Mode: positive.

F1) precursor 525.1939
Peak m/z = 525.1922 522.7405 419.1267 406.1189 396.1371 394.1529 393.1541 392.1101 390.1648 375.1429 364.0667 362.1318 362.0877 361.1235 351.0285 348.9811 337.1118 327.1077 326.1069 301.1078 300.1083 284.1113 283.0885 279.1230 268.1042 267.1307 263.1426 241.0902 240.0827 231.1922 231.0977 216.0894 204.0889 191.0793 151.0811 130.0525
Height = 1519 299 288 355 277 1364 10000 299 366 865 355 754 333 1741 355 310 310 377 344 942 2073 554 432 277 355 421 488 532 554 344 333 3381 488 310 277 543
ann = [C21H29N6O10+ precursor] - - - - - - - - - - - - - - - - - - - - - - - - - - - [C6H14N3O7+] - - - - - - -
Likely formula C21H28N6O10 ([M+H]+, ion C21H29N6O10+). Confidence 0.74. Retention 2.4 min.
Chance of each structure for C21H28N6O10 [M+H]+: COC(=O)NC(C(=O)OC)C(O)Cc1c(C)nc2n(C)c3c(ncn3C3OC(CO)C(O)C3O)c(=O)n12: 0.39 | COC(=O)NC(CCc1c(CO)nc2n(C)c3c(ncn3C3OC(CO)C(O)C3O)c(=O)n12)C(=O)OC (in silico): 0.06 | not listed: 0.55

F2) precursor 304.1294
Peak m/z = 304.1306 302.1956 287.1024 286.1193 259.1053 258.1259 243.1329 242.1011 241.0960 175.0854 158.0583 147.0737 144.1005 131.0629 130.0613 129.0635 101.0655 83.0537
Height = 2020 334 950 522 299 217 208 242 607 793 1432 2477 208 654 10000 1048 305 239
ann = [C15H18N3O4+ precursor] - [C15H15N2O4+] [C15H16N3O3+] - - - - [C14H13N2O2+] [C10H11N2O+] [C10H8NO+] - - - [C4H8N3O2+] - - -
Tentatively indol-3-ylacetylglutamine, NC(=O)CCC(NC(=O)Cc1c[nH]c2ccccc12)C(=O)O (C15H17N3O4, [M+H]+). Confidence 0.66. Retention 2.4 min.
Chance of each structure for C15H17N3O4 [M+H]+: indol-3-ylacetylglutamine, NC(=O)CCC(NC(=O)Cc1c[nH]c2ccccc12)C(=O)O: 0.66 | NC(=O)CCC(NC(=O)Cc1cc2ccccc2[nH]1)C(=O)O: 0.05 | not listed: 0.29

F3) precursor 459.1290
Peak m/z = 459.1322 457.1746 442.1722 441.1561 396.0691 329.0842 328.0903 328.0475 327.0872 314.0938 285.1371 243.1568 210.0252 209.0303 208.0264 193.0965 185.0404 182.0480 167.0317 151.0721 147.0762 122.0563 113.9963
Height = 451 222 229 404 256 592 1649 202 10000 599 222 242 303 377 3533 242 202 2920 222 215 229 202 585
Likely formula C16H22N6O8S ([M+H]+, ion C16H23N6O8S+). Confidence 0.83. Retention 2.4 min.
Chance of each structure for C16H22N6O8S [M+H]+: CSc1nc(NC(=O)NC(C(=O)O)C(C)O)c2ncn(C3OC(CO)C(O)C3O)c2n1: 0.49 | not listed: 0.51

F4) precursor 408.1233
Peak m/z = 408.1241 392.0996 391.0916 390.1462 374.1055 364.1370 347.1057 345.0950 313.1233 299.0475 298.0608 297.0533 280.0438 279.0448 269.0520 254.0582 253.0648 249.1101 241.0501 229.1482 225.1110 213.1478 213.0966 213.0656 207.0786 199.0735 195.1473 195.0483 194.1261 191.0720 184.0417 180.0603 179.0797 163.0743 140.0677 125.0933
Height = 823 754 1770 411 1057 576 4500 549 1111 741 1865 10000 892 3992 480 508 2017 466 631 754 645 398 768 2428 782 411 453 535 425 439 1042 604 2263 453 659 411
ann = [C18H22N3O6S+ precursor] - [C18H19N2O6S+] - - - [C17H19N2O4S+] - - [C15H11N2O3S+] - [C12H13N2O5S+] [C16H10NO2S+] - [C14H9N2O4+] [C10H12N3O3S+] - [C14H17O4+] - - [C12H17O4+] - - [C12H9N2O2+] - - - - [C10H16N3O+] [C8H15O3S+] [C8H10NO2S+] [C4H10N3O5+] [C9H11N2O2+] [C10H11O2+] - -
Best ion formula, uncertain: C18H22N3O6S+. This ion alone may not settle the call. Confidence 0.51. Retention 2.4 min.

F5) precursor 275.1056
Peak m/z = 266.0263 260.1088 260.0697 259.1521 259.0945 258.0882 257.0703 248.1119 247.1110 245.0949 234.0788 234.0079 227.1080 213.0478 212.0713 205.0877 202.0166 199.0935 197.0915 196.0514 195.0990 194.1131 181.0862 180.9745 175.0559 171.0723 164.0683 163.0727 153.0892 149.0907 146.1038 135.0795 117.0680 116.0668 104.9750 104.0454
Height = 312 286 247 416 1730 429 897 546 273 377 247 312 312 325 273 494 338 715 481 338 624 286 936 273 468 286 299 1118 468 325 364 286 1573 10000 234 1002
Composition C11H19N2O4S+; not identified further. A better scan would help confirm this. Retention 2.4 min.

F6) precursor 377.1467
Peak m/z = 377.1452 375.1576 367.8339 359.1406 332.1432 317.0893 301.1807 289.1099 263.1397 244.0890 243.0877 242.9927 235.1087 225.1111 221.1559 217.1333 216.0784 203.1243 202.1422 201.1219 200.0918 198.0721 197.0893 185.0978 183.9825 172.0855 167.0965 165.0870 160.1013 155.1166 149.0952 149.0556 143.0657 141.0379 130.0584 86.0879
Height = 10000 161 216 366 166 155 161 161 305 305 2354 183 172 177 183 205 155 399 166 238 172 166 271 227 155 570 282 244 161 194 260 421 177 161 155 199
ann = [C17H21N4O6+ precursor] - - - - [C14H13N4O5+] - - [C14H19N2O3+] - - - - - - [C13H17N2O+] [C16H10N+] - - [C9H17N2O3+] [C9H14NO4+] [C4H12N3O6+] [C9H13N2O3+] - - [C10H10N3+] - [C5H13N2O4+] - [C8H15N2O+] [C10H13O+] [C4H9N2O4+] - [C3H9O6+] - -
Tentatively Riboflavin, Cc1cc2nc3c(=O)[nH]c(=O)nc-3n(CC(O)C(O)C(O)CO)c2cc1C (C17H20N4O6, [M+H]+). Likely class: Pteridines and derivatives. Confidence 0.56. Retention 2.4 min.
Chance of each structure for C17H20N4O6 [M+H]+: Riboflavin, Cc1cc2nc3c(=O)[nH]c(=O)nc-3n(CC(O)C(O)C(O)CO)c2cc1C: 0.56 | Cc1ccc2c(nc3c(=O)[nH]c(=O)nc-3n2CC(O)C(O)C(O)CO)c1C: 0.07 | not listed: 0.37

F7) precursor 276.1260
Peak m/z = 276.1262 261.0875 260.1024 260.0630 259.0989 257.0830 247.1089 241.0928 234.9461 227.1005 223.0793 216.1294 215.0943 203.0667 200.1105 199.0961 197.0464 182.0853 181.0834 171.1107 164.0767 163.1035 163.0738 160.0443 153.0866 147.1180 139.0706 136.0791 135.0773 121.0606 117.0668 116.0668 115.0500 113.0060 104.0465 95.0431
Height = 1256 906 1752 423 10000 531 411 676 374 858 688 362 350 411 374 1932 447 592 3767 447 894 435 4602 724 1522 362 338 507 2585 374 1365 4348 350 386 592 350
ann = [C12H22NO4S+ precursor] - - - [C12H19O4S+] - - - - - [C12H15O2S+] - - - - [C10H15O4+] - - [C10H13O3+] - - - [C10H11O2+] - - - - - - - - - - - - -
Best ion formula, uncertain: C12H22NO4S+. Confidence 0.55. Retention 2.4 min.

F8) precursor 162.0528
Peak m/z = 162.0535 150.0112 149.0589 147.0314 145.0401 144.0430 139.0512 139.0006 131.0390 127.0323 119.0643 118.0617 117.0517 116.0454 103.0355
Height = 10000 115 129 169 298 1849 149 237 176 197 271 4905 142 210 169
Precursor loses CO2 to 118.0617. Formula candidates: C7H9NNaO2+ (score 0.14, explains 46%). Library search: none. Retention 2.4 min.

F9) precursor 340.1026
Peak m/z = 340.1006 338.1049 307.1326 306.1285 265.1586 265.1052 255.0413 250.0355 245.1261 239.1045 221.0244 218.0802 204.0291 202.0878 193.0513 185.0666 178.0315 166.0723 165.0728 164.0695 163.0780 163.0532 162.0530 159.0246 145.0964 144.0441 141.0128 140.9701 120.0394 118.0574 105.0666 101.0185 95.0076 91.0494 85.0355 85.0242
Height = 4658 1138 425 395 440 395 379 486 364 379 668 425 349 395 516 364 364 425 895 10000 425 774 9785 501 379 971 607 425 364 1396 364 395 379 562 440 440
ann = [C15H18NO8+ precursor] - - - - - - [C11H8NO6+] - - - [C12H12NO3+] - - - - - - - [C9H10NO2+] - [C13H7+] [C9H8NO2+] - - [C9H6NO+] - - - - - - - - - -
Likely formula C15H17NO8 ([M+H]+, ion C15H18NO8+). A better scan would help confirm this. Confidence 0.92. Retention 2.4 min.

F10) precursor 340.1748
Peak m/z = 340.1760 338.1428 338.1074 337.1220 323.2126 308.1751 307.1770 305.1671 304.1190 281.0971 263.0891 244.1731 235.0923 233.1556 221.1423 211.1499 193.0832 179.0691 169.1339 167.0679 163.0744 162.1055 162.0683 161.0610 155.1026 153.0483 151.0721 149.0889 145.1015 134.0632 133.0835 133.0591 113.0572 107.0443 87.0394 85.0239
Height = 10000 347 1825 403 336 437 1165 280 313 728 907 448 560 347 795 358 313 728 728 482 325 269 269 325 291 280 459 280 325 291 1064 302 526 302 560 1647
Best ion formula, uncertain: C17H26NO6+. A better scan would help confirm this. Retention 2.4 min.

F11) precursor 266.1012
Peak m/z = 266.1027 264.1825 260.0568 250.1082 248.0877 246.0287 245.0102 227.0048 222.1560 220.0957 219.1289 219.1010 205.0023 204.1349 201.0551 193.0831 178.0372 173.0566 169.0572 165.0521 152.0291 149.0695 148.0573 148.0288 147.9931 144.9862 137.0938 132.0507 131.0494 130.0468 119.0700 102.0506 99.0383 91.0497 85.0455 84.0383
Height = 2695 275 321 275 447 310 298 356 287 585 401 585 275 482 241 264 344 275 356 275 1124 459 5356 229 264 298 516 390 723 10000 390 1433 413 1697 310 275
Composition C13H16NO5+; not identified further. A better scan would help confirm this. Much of the strong signal is not assigned to this ion. Retention 2.4 min.

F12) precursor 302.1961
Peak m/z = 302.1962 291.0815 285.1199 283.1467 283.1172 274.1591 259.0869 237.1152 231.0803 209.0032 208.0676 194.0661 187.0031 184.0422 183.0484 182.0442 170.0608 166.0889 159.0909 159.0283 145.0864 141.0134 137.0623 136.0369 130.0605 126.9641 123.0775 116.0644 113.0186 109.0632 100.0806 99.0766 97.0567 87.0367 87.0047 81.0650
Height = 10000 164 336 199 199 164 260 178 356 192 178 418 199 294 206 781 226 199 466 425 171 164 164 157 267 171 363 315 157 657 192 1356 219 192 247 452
Composition C15H28NO5+; not identified further. A better scan would help confirm this. Retention 2.4 min.

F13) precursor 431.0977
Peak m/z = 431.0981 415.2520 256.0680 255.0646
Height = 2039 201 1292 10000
ann = [C21H19O10+ precursor] - - [C15H11O4+]
Likely formula C21H18O10 ([M+H]+, ion C21H19O10+). Likely class: Isoflavonoids. Confidence 0.84. Retention 2.5 min.
Chance of each structure for C21H18O10 [M+H]+: daidzein-7-o-glucuronide, O=C(O)C1OC(Oc2ccc3c(=O)c(-c4ccc(O)cc4)coc3c2)C(O)C(O)C1O: 0.49 | Daidzein 4'-O-glucuronide, O=C(O)C1OC(Oc2ccc(-c3coc4cc(O)ccc4c3=O)cc2)C(O)C(O)C1O: 0.06 | not listed: 0.45

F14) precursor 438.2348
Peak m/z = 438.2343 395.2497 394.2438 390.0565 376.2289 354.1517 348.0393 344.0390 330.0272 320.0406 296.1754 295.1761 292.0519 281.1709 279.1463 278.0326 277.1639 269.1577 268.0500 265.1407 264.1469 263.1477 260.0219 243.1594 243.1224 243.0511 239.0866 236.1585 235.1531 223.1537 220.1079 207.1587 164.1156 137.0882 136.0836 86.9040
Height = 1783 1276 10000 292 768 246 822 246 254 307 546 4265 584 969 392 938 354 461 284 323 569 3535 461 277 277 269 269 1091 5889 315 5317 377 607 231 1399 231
ann = [C20H32N5O6+ precursor] - [C19H32N5O4+] - - - - - - - [C18H22N3O+] - - - - - - [C12H21N4O3+] - - - - - - - - - - - - [C11H14N3O2+] - - - - -
Likely formula C20H31N5O6 ([M+H]+, ion C20H32N5O6+). A better scan would help confirm this. Confidence 0.81. Retention 2.5 min.

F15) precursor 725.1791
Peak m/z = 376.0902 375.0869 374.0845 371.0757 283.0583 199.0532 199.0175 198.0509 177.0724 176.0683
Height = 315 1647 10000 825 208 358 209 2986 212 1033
ann = - - - - - - - [C10H9NNaO2+] - -
Best ion formula, uncertain: C32H34N2NaO16+. Confidence 0.84. Retention 2.5 min.

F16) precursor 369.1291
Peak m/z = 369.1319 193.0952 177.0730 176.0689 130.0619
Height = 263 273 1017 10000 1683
ann = [C16H21N2O8+ precursor] - - [C10H10NO2+] -
Best ion formula, uncertain: C16H21N2O8+. Confidence 0.74. Retention 2.5 min.
Chance of each structure for C16H17NO8 [M+NH4]+: Indolylacetylglucuronide, O=C(Cc1c[nH]c2ccccc12)OC1OC(C(=O)O)C(O)C(O)C1O: 0.23 | O=C(O)Cc1cn(C2OC(C(=O)O)C(O)C(O)C2O)c2ccccc12 (in silico): 0.06 | not listed: 0.71

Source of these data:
Organism or sample type: Homo sapiens
MS platform: maXis
Clinical group: healthy
Material: urine
Data set: DrugMetabolism
Keywords: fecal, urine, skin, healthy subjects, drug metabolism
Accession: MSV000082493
